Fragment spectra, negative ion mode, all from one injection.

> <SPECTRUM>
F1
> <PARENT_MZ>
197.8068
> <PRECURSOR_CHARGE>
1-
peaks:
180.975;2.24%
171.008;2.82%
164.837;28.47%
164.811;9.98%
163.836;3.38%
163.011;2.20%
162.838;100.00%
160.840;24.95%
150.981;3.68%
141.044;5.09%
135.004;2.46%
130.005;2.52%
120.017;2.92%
Reads as inorganic or metal-containing ion. Retention time: 13.9 min. Energy setting: 13.

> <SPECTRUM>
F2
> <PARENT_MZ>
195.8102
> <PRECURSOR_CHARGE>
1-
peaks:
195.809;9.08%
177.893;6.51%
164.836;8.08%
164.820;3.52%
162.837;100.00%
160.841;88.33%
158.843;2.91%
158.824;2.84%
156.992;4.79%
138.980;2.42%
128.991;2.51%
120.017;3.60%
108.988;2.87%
Reads as inorganic or metal-containing ion. Retention time: 14.0 min. Energy setting: 13.2.

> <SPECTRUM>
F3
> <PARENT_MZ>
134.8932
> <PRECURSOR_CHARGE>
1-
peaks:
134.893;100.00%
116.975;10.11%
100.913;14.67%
Reads as inorganic or metal-containing ion. A better scan would help confirm this. Retention time: 14.0 min. Energy setting: 8.

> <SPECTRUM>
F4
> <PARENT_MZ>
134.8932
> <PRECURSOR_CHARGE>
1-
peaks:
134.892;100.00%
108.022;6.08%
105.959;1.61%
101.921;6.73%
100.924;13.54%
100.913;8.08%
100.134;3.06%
Reads as inorganic or metal-containing ion. A better scan would help confirm this. Retention time: 14.2 min. Energy setting: 8.

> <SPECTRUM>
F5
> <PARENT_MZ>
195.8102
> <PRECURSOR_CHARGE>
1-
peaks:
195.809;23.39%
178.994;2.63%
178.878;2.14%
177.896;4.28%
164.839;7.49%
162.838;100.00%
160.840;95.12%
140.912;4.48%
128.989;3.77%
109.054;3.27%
Reads as inorganic or metal-containing ion. Retention time: 14.3 min. Energy setting: 13.2.

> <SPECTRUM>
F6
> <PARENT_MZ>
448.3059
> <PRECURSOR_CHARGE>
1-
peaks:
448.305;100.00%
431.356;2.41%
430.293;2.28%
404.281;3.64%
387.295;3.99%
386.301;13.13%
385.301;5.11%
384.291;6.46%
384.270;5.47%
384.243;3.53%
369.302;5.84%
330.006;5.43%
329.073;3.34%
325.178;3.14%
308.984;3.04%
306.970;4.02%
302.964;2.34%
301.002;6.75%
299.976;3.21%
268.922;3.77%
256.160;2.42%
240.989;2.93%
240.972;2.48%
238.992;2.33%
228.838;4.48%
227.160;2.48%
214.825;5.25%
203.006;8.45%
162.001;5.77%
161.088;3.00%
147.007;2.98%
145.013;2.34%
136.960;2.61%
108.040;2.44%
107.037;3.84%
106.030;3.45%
Mass differences fit H2O to 430.293, CH2O2 + H2O to 384.291. Retention time: 14.4 min. Energy setting: 33.4.

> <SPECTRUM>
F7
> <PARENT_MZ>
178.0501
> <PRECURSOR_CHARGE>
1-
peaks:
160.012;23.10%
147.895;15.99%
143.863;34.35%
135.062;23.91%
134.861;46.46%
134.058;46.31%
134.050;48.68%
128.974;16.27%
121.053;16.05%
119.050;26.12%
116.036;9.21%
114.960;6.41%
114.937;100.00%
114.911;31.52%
Tentative composition C9H8NO3-. Some main peaks are unassigned, so the spectrum may be mixed. Retention time: 14.6 min. Energy setting: 12.

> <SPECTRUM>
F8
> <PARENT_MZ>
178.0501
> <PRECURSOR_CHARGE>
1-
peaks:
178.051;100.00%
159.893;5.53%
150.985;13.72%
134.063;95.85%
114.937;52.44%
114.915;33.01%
Tentative composition C9H8NO3-. Retention time: 14.8 min. Energy setting: 12.

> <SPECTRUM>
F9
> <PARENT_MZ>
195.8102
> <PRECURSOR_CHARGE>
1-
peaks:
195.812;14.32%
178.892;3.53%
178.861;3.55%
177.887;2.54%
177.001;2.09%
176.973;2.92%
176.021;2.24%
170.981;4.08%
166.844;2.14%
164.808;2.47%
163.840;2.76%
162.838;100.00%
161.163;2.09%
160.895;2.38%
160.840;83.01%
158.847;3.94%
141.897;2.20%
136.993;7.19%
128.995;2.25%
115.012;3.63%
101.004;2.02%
Reads as inorganic or metal-containing ion. Retention time: 14.8 min. Energy setting: 13.2.

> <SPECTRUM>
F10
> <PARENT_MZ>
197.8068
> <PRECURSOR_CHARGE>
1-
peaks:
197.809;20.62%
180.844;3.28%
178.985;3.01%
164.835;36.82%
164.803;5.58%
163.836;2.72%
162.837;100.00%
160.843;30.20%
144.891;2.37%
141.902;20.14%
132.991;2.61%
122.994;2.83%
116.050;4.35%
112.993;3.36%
Reads as inorganic or metal-containing ion. Retention time: 14.9 min. Energy setting: 13.

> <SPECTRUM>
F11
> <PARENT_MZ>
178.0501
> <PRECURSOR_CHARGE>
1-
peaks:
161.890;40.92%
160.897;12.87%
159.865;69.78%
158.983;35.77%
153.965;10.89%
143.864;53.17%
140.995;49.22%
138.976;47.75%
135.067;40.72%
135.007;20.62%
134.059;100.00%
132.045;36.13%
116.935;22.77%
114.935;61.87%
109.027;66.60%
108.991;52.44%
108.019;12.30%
Tentative composition C9H8NO3-. A better scan would help confirm this. Some main peaks are unassigned, so the spectrum may be mixed. Retention time: 15.1 min. Energy setting: 12.

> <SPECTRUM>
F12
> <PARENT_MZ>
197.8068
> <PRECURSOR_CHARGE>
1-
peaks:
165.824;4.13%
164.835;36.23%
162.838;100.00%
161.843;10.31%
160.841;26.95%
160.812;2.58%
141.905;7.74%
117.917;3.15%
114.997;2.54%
Reads as inorganic or metal-containing ion. Retention time: 15.4 min. Energy setting: 13.

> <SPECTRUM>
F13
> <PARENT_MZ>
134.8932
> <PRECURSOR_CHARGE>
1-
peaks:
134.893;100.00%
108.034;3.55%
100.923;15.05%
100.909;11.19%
Reads as inorganic or metal-containing ion. A better scan would help confirm this. Retention time: 15.5 min. Energy setting: 8.

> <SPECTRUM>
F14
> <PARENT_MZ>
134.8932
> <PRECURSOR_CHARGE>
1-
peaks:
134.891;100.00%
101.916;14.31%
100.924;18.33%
Reads as inorganic or metal-containing ion. Retention time: 15.7 min. Energy setting: 8.

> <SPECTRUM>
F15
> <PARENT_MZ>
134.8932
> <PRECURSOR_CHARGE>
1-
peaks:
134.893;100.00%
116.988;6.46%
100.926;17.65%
Reads as inorganic or metal-containing ion. A better scan would help confirm this. Retention time: 16.0 min. Energy setting: 8.

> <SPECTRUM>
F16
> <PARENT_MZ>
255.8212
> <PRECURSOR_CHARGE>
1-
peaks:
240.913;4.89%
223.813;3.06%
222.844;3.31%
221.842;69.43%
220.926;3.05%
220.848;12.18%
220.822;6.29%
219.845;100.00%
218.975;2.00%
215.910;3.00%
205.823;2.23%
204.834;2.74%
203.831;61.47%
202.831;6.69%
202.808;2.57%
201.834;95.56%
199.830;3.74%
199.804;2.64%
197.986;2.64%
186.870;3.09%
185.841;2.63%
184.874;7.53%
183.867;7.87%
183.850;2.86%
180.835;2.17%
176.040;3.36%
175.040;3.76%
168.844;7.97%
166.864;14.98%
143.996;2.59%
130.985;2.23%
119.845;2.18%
Reads as inorganic or metal-containing ion. Retention time: 16.5 min. Energy setting: 18.

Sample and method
Sample origin: Homo sapiens
Instrument: Agilent 6550 QTOF
Method: HILIC negative mode
Clinical group: unexplained infertility
Material: follicular fluid
Sample: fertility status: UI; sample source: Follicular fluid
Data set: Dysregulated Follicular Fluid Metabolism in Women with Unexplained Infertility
